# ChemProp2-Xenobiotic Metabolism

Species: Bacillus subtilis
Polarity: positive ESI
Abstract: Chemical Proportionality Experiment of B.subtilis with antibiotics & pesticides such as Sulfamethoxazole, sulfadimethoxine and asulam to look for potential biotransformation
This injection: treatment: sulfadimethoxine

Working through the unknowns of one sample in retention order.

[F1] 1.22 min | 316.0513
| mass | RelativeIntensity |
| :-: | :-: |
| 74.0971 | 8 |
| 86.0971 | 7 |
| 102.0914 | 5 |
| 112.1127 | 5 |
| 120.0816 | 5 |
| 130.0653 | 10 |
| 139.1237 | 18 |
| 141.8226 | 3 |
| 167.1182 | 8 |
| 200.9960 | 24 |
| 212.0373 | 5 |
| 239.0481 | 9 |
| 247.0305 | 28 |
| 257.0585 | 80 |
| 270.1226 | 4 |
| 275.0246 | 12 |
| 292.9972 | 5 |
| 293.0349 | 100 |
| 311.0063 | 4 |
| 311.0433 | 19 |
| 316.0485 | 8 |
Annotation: Probably not a sample metabolite as such: iron adduct ion, FeC14H16N2O3+.

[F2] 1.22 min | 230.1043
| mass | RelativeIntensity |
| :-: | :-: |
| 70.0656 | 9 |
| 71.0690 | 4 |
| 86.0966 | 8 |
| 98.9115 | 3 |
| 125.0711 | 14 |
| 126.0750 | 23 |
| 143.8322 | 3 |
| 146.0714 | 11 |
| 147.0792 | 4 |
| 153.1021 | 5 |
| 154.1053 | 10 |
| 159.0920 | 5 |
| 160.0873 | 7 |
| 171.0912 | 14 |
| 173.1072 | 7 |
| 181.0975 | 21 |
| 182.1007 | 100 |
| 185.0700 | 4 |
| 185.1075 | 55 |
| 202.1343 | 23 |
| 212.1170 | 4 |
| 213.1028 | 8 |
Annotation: Losses from the precursor: CH4S to 182.1007. Composition C10H17N2O2S+; not identified further. The selected precursor is its M+1 isotope peak.

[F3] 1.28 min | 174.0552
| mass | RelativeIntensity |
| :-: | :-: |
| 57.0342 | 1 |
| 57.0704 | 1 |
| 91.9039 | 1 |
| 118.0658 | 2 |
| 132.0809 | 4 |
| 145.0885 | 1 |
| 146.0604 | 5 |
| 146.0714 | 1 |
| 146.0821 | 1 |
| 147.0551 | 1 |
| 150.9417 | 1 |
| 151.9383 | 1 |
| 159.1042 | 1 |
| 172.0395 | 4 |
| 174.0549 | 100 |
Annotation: Losses from the precursor: CO to 146.0604. Composition C10H8NO2+; not identified further.

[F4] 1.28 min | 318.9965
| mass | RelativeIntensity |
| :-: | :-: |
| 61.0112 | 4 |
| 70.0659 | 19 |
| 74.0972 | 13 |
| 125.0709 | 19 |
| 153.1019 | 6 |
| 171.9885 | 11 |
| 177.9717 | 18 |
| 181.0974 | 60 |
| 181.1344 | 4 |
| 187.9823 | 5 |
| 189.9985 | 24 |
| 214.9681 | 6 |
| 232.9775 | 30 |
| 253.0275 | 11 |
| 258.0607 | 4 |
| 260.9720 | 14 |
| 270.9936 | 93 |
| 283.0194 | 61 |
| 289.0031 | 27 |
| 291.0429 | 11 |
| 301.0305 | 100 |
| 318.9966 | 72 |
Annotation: Losses from the precursor: HCl to 283.0194, CH4S to 270.9936.

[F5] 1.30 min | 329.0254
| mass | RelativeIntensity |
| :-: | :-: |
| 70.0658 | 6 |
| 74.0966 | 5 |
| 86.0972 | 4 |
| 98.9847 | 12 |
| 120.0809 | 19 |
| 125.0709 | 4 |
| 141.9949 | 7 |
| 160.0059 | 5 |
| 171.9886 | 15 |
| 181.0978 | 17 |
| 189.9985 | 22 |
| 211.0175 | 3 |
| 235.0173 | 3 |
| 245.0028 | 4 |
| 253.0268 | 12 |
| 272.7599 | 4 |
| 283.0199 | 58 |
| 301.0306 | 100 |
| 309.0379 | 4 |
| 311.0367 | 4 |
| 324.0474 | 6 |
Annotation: Losses from the precursor: CO to 301.0306, CH2O2 to 283.0199. Low-mass fragments fit 120.0809 C8H10N+. Possible markers: 120.0809 (phenylalanine immonium).

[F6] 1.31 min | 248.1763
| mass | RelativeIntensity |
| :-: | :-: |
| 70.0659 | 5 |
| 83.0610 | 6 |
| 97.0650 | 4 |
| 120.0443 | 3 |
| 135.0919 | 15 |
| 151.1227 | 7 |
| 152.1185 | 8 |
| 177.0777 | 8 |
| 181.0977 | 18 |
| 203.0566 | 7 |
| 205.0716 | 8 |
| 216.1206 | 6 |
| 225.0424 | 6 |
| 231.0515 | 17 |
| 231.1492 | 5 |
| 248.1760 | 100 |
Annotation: Losses from the precursor: NH3 to 231.1492. Low-mass fragments fit 152.1185 C8H14N3+, 135.0919 C8H11N2+, 83.0610 C4H7N2+.

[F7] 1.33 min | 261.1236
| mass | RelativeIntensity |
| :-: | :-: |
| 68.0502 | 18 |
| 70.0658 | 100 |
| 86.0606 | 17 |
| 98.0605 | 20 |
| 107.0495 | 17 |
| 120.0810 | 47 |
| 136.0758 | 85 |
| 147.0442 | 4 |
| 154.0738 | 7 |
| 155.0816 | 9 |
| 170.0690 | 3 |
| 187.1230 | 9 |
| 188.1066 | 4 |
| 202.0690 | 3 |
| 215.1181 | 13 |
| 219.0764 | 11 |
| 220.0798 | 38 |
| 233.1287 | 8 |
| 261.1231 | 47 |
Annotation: Losses from the precursor: C3H6 to 219.0764, CH2O2 to 215.1181. [M+H]+ of C14H16N2O3; probably cyclo(tyrosyl-prolyl), O=C1NC(Cc2ccc(O)cc2)C(=O)N2CCCC12 or a near isomer. Likely class: Carboxylic acids and derivatives.
Chance of each structure for C14H16N2O3 [M+H]+: cyclo(tyrosyl-prolyl), O=C1NC(Cc2ccc(O)cc2)C(=O)N2CCCC12 (0.87); none of these (0.13)

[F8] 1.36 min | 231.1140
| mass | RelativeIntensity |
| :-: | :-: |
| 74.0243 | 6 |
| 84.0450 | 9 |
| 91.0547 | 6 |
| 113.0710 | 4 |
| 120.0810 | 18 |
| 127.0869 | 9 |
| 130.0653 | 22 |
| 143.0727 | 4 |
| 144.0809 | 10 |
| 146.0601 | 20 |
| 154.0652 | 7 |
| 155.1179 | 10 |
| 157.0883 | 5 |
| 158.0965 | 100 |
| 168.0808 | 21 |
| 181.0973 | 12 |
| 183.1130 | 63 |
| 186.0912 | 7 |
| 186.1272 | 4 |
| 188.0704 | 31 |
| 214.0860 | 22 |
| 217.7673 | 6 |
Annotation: Low-mass fragments fit 158.0965 C11H12N+, 146.0601 C9H8NO+, 130.0653 C9H8N+. Possible markers: 130.0653 (indole methylene).

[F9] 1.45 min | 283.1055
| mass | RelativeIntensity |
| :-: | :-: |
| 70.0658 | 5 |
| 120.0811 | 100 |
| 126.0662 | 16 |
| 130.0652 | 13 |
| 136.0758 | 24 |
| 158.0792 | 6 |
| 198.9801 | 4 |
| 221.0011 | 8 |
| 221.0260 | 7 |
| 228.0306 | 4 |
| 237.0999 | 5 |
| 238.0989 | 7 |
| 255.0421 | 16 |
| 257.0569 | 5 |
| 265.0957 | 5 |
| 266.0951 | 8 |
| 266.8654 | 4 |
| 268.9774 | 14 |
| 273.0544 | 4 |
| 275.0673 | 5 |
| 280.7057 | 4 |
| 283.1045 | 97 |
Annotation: [M+Na]+ of C14H16N2O3; probably cyclo(tyrosyl-prolyl), O=C1NC(Cc2ccc(O)cc2)C(=O)N2CCCC12 or a near isomer. Likely class: Carboxylic acids and derivatives. This ion alone may not settle the call.

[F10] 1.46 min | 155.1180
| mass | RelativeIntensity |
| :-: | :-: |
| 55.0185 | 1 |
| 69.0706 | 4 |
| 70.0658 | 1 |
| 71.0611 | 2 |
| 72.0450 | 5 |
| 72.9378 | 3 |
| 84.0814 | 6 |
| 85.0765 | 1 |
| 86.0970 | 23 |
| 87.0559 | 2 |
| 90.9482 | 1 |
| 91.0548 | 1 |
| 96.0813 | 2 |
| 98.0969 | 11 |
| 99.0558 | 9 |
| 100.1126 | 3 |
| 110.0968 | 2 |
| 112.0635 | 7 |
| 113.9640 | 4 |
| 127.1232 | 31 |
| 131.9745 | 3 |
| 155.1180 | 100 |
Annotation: Losses from the precursor: CO to 127.1232, C4H8 to 99.0558. C8H15N2O+; most likely C8H14N2O as [M+H]+. No structure assigned.

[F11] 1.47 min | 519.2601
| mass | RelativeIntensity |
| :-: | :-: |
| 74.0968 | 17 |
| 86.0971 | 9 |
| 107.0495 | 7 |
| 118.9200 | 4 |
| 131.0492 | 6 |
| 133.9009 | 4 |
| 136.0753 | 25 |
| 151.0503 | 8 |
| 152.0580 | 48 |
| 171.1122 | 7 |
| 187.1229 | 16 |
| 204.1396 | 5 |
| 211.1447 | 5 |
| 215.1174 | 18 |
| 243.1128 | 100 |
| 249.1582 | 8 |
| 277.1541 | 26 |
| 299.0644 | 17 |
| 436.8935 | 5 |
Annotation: Best ion formula, uncertain: C29H35N4O5+.

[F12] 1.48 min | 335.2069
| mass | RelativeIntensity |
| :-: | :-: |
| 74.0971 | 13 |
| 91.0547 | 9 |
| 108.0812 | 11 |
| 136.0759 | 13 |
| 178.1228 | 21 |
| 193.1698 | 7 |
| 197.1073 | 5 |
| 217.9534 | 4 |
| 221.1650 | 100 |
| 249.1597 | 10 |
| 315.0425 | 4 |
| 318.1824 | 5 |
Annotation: Best ion formula, uncertain: C17H27N4O3+.

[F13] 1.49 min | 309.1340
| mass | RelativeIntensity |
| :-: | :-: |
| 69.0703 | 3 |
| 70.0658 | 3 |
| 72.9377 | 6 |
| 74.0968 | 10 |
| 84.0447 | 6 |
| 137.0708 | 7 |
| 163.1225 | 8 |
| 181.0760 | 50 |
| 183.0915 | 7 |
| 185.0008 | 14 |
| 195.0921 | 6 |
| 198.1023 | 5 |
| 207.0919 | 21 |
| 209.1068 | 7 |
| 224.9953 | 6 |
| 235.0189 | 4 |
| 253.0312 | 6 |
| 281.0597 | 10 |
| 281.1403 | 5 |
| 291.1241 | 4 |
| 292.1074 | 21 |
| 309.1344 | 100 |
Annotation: Losses from the precursor: NH3 to 292.1074, CO to 281.1403. C17H17N4O2+; most likely C17H16N4O2 as [M+H]+. No structure assigned.

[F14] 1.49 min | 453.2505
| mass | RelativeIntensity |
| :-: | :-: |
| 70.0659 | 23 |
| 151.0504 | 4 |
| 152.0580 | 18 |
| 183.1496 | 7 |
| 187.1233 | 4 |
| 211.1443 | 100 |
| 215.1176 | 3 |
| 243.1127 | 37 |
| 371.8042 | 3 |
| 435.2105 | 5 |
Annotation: Best ion formula, uncertain: C25H33N4O4+.

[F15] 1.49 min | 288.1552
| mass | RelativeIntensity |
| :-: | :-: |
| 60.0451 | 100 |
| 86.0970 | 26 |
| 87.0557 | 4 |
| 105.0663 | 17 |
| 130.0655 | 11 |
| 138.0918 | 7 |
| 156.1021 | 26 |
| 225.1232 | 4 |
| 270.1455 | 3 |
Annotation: Best ion formula, uncertain: C12H22N3O5+. This ion alone may not settle the call.

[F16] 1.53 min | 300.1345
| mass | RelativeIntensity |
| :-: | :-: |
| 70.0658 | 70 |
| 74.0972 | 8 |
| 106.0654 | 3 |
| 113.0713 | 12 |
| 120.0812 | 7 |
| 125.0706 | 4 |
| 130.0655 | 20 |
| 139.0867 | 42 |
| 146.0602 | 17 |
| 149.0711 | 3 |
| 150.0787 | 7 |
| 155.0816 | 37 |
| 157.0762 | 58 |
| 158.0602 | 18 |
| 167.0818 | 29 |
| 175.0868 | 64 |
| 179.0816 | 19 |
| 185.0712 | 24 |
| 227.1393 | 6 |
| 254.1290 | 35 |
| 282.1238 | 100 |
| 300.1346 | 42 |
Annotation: Losses from the precursor: H2O to 282.1238, CH2O2 to 254.1290. Tentatively O=C1C2CC3(O)c4ccccc4NC3N2C(=O)C2CCCN12 or a related isomer (C16H17N3O3, [M+H]+). Likely class: Indoles and derivatives.
Chance of each structure for C16H17N3O3 [M+H]+: O=C1C2CC3(O)c4ccccc4NC3N2C(=O)C2CCCN12 (0.53); none of these (0.47)

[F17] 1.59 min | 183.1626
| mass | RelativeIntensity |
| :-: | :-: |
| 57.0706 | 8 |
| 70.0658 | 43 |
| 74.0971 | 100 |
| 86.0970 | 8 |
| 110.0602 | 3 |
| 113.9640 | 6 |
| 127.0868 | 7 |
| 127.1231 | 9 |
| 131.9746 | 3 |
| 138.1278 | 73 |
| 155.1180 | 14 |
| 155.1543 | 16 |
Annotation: Low-mass fragments fit 138.1278 C9H16N+, 86.0970 C5H12N+, 74.0971 C4H12N+.

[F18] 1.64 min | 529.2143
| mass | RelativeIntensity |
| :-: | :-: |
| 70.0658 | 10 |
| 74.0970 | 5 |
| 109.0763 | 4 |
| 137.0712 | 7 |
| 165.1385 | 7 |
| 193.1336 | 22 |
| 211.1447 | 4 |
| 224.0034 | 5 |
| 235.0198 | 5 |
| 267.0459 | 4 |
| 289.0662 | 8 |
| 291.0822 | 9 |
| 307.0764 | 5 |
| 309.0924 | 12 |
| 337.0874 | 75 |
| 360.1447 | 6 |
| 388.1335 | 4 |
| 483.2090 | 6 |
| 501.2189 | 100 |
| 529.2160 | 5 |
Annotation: Losses from the precursor: CO to 501.2189. Low-mass fragments fit 165.1385 C10H17N2+, 137.0712 C7H9N2O+, 74.0970 C4H12N+.

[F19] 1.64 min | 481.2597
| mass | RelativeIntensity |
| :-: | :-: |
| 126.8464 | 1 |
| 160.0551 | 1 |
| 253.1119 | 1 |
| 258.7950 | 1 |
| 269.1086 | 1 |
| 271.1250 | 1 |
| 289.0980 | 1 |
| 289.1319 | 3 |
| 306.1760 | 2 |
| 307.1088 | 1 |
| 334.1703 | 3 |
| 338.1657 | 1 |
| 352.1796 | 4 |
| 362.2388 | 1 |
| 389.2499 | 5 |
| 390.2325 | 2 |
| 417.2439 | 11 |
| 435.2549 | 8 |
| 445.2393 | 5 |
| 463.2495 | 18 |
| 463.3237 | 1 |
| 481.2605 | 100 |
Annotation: Losses from the precursor: H2O to 463.2495, 2 H2O to 445.2393, CH2O2 to 435.2549, CH2O2 + H2O to 417.2439.

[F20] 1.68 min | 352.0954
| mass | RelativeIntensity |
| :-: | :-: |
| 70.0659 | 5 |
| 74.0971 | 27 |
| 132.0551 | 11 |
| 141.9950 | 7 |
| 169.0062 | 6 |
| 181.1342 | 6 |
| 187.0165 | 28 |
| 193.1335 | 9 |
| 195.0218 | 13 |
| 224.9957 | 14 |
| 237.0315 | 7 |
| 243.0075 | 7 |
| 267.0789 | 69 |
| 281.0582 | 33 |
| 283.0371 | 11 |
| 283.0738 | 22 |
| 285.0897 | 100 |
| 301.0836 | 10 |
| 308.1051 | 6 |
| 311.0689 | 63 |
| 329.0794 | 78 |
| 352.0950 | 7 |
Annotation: Probably not a sample metabolite as such: iron adduct ion, FeC14H22N3O4+.

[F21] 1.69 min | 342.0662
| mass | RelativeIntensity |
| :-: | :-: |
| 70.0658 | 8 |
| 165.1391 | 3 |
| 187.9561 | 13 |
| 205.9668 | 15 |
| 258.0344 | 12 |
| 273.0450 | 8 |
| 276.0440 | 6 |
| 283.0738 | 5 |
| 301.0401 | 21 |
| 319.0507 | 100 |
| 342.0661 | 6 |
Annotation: Likely metal adduct ion.

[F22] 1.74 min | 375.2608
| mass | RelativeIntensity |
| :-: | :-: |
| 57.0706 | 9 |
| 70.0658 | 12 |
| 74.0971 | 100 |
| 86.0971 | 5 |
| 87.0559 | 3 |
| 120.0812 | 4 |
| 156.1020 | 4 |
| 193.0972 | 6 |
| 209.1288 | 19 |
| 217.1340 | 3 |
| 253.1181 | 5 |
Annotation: Low-mass fragments fit 74.0971 C4H12N+. Tentative formulas, best first: C17H35N4O5+ (score 0.08, explains 43%).
